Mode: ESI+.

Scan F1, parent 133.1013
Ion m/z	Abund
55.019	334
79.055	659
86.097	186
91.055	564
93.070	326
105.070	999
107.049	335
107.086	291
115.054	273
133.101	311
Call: Precursor loses C2H4 to 105.070, C3H6 to 91.055. Fragments with one fitting formula: 107.086 C8H11+, 105.070 C8H9+, 93.070 C7H9+, 91.055 C7H7+, 79.055 C6H7+. tR 0.2 min.

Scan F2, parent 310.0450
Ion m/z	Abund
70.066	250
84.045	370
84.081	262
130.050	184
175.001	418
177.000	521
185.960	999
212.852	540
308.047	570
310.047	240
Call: Fragments with one fitting formula: 130.050 C5H8NO3+, 84.081 C5H10N+, 84.045 C4H6NO+, 70.066 C4H8N+. tR 0.4 min.

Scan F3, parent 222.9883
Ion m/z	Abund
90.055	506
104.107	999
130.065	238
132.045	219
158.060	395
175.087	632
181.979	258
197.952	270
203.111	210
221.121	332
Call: Unassigned. tR 0.6 min.

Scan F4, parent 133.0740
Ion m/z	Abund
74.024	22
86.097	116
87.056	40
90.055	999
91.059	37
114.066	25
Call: Fragments with one fitting formula: 90.055 C3H8NO2+. tR 0.6 min.

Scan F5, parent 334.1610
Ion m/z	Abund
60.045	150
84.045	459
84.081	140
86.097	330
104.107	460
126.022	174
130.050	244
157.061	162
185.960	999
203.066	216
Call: Fragments with one fitting formula: 157.061 C6H9N2O3+, 130.050 C5H8NO3+, 104.107 C5H14NO+, 86.097 C5H12N+, 84.081 C5H10N+, 84.045 C4H6NO+, 60.045 C2H6NO+. tR 0.8 min.

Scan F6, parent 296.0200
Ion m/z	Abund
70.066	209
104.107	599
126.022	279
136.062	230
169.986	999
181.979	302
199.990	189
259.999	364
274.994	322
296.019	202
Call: Fragments with one fitting formula: 70.066 C4H8N+. tR 0.8 min.

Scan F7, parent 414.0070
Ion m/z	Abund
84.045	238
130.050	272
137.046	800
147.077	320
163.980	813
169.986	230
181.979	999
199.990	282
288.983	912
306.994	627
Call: Fragments with one fitting formula: 147.077 C5H11N2O3+, 130.050 C5H8NO3+, 84.045 C4H6NO+. tR 0.8 min.

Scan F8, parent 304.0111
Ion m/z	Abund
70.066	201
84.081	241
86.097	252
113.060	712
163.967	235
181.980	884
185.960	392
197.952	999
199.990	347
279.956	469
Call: Fragments with one fitting formula: 86.097 C5H12N+, 84.081 C5H10N+, 70.066 C4H8N+. tR 0.9 min.

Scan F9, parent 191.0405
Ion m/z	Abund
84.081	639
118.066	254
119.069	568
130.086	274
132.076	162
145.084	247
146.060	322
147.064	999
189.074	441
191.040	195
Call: Fragments with one fitting formula: 118.066 C8H8N+. tR 0.9 min.

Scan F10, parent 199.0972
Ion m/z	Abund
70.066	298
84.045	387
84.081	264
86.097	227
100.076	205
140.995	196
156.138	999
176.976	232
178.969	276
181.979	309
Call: Fragments with one fitting formula: 70.066 C4H8N+. tR 0.9 min.

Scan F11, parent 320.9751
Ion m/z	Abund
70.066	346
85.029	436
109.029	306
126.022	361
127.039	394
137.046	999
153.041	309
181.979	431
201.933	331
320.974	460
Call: Fragments with one fitting formula: 85.029 C4H5O2+, 70.066 C4H8N+. tR 1.0 min.

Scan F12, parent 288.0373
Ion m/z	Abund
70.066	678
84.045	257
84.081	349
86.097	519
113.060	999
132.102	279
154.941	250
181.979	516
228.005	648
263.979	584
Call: Fragments with one fitting formula: 86.097 C5H12N+, 84.081 C5H10N+, 84.045 C4H6NO+, 70.066 C4H8N+. tR 1.1 min.

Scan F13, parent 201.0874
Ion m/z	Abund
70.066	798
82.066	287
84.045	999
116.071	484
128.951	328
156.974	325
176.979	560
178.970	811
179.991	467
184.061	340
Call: Precursor loses NH3 to 184.061. Best ion formula, uncertain: C8H13N2O4+. The call may need more than this one scan. Confidence 0.70. tR 1.2 min.

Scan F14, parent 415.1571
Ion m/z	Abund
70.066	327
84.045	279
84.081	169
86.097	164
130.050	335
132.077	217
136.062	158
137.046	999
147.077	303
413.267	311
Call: Fragments with one fitting formula: 147.077 C5H11N2O3+, 130.050 C5H8NO3+, 86.097 C5H12N+, 84.081 C5H10N+, 84.045 C4H6NO+, 70.066 C4H8N+. Formula candidates: C15H23N6O8+ (score 0.09, explains 79%). tR 1.2 min.

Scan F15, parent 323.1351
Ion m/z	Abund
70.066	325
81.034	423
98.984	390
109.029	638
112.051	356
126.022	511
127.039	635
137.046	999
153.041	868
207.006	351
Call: Fragments with one fitting formula: 81.034 C5H5O+, 70.066 C4H8N+. tR 1.4 min.

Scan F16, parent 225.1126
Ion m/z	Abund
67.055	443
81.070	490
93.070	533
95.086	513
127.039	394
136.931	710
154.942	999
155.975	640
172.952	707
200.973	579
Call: Precursor loses C5H8O4 to 93.070. Fragments with one fitting formula: 95.086 C7H11+, 93.070 C7H9+, 81.070 C6H9+, 67.055 C5H7+. tR 1.5 min.

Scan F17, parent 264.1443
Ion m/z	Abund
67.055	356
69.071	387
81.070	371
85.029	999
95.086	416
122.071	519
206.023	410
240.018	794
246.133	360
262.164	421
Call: Fragments with one fitting formula: 122.071 C6H8N3+, 95.086 C7H11+, 85.029 C4H5O2+, 81.070 C6H9+, 69.071 C5H9+, 67.055 C5H7+. tR 1.6 min.

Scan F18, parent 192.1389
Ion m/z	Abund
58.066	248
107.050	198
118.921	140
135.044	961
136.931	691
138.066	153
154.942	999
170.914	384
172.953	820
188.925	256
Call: Fragments with one fitting formula: 58.066 C3H8N+. tR 1.6 min.

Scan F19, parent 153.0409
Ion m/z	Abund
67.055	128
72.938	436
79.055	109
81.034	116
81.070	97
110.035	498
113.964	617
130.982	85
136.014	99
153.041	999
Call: Precursor loses NH3 to 136.014, HNCO to 110.035. Ion C5H5N4O2+, likely [M+H]+ of C5H4N4O2; structure open. tR 1.8 min.

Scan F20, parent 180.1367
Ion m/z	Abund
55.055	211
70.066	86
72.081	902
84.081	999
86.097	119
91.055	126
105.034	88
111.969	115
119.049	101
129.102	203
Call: Fragments with one fitting formula: 86.097 C5H12N+, 84.081 C5H10N+, 72.081 C4H10N+, 70.066 C4H8N+, 55.055 C4H7+. tR 2.0 min.

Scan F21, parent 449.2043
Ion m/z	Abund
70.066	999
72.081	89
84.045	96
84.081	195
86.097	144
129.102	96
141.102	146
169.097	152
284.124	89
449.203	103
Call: Fragments with one fitting formula: 86.097 C5H12N+, 84.081 C5H10N+, 84.045 C4H6NO+, 72.081 C4H10N+, 70.066 C4H8N+. tR 2.1 min.

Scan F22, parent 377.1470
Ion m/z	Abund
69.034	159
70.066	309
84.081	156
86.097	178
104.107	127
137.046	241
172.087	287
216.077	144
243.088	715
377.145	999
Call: Assigned ions: 172.087 C10H10N3+, 86.097 C5H12N+, 70.066 C4H8N+, 69.034 C4H5O+. [M+H]+ of C17H20N4O6, probably Riboflavin, Cc1cc2nc3c(=O)[nH]c(=O)nc-3n(CC(O)C(O)C(O)CO)c2cc1C. Confidence 0.86. tR 2.2 min.
Ranked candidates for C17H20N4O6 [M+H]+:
0.86 Riboflavin, Cc1cc2nc3c(=O)[nH]c(=O)nc-3n(CC(O)C(O)C(O)CO)c2cc1C
0.14 none of these

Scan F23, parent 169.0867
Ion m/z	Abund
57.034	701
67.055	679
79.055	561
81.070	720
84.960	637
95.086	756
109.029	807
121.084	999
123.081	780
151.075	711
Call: Precursor loses CH2O2 to 123.081, CH4S to 121.084, C2H2O3 to 95.086. Fragments with one fitting formula: 95.086 C7H11+, 81.070 C6H9+, 79.055 C6H7+, 67.055 C5H7+, 57.034 C3H5O+. tR 2.2 min.

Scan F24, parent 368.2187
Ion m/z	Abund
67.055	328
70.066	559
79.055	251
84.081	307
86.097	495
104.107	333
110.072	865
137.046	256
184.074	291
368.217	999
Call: Fragments with one fitting formula: 104.107 C5H14NO+, 86.097 C5H12N+, 84.081 C5H10N+, 79.055 C6H7+, 70.066 C4H8N+, 67.055 C5H7+. Formula candidates: C18H30N3O5+ (score 0.52, explains 95%). If right, neutral C18H29N3O5, [M+H]+. tR 2.2 min.

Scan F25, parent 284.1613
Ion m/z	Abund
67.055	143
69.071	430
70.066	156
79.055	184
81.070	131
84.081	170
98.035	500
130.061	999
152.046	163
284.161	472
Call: Fragments with one fitting formula: 152.046 C6H6N3O2+, 84.081 C5H10N+, 81.070 C6H9+, 79.055 C6H7+, 70.066 C4H8N+, 69.071 C5H9+, 67.055 C5H7+. Formula candidates: C13H22N3O4+ (score 0.12, explains 100%). tR 2.2 min.

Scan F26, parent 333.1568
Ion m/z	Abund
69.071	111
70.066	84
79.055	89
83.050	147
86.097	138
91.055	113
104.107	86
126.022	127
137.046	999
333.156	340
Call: Fragments with one fitting formula: 104.107 C5H14NO+, 91.055 C7H7+, 86.097 C5H12N+, 83.050 C5H7O+, 79.055 C6H7+, 70.066 C4H8N+, 69.071 C5H9+. Formula candidates: C16H21N4O4+ (score 0.20, explains 100%). tR 2.2 min.

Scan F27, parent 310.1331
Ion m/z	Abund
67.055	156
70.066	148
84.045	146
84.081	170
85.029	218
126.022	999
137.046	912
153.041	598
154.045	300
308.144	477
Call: Fragments with one fitting formula: 85.029 C4H5O2+, 84.081 C5H10N+, 84.045 C4H6NO+, 70.066 C4H8N+, 67.055 C5H7+. tR 2.2 min.

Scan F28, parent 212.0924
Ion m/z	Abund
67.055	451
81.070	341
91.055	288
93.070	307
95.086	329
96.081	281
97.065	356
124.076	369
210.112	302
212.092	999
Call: Main product ions: 124.076 C7H10NO+, 67.055 C5H7+. Best ion formula, uncertain: C10H14NO4+. Confidence 0.76. tR 2.3 min.

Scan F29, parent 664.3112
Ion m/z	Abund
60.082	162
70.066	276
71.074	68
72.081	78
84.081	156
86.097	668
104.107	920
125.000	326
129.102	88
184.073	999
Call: Fragments with one fitting formula: 104.107 C5H14NO+, 86.097 C5H12N+, 84.081 C5H10N+, 72.081 C4H10N+, 70.066 C4H8N+, 60.082 C3H10N+. tR 2.3 min.

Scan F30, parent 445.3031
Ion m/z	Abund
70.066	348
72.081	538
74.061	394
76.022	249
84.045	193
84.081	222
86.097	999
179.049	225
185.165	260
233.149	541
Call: Fragments with one fitting formula: 86.097 C5H12N+, 84.081 C5H10N+, 84.045 C4H6NO+, 74.061 C3H8NO+, 72.081 C4H10N+, 70.066 C4H8N+. Formula candidates: C21H41N4O6+ (score 0.10, explains 91%). tR 2.3 min.

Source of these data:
Source: Mus musculus
MS platform: Q Exactive
Extract: aqueous only, no organic extraction
Method: C8 column, positive mode, Q Exactive
Material: heart slices
Latitude and longitude as deposited: 35.19 N, 97.44 W
Dataset: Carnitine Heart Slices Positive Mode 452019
